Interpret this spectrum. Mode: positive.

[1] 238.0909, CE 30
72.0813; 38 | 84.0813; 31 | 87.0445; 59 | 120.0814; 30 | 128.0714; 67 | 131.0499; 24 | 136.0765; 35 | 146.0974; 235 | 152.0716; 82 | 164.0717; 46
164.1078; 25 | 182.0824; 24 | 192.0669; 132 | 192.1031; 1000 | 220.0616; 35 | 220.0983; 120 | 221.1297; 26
Ion formula probably C11H13N2O4+. What was isolated is the M+1 isotope of that ion.

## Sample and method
Acquired on: Thermo Orbitrap Exploris 480
Preparation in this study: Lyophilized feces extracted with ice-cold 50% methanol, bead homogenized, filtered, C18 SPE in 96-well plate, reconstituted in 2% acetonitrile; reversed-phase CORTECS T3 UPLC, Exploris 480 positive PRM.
Sample metadata: clinical group: ME/CFS patient; extract: 50% methanol, C18 solid phase extraction; material: feces; sample source: Fecal sample; chromatography: Reversed phase; CORTECS UPLC T3 (50 x 2.1mm, 1.6um)
Data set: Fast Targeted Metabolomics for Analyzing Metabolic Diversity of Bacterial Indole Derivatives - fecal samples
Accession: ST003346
